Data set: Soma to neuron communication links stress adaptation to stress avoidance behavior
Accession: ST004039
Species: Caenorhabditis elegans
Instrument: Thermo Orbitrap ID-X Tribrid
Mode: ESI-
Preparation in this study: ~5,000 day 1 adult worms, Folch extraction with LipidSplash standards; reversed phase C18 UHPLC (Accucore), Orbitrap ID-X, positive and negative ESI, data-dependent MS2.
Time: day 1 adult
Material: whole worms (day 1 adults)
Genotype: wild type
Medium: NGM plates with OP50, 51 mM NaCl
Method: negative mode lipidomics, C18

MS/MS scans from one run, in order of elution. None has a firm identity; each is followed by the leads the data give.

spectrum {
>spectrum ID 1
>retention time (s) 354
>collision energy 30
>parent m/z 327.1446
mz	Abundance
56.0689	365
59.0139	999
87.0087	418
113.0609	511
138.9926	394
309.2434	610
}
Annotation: Ion formula probably C16H23O7-. Estimated probability 0.78. The spectrum may be mixed.
Peak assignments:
- m/z 59.0139 C2H3O2-
- m/z 87.0087 C3H3O3-
- m/z 113.0609 C6H9O2-

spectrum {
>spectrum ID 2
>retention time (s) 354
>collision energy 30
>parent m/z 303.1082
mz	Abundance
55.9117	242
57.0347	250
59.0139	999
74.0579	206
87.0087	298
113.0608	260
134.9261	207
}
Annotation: Ion formula probably C13H19O8-. Estimated probability 0.84. The spectrum may be mixed.
Peak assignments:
- m/z 57.0347 C3H5O-
- m/z 59.0139 C2H3O2-
- m/z 87.0087 C3H3O3-
- m/z 113.0608 C6H9O2-

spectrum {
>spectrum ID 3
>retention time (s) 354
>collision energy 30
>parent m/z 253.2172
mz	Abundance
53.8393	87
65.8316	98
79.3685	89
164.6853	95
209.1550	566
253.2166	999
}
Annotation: The ion is C16H29O2-. A better scan would help confirm this. Estimated probability 0.98. The spectrum may be mixed.
Peak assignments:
- m/z 209.1550 C13H21O2- (loss of C3H8)
- m/z 253.2166 C16H29O2- precursor
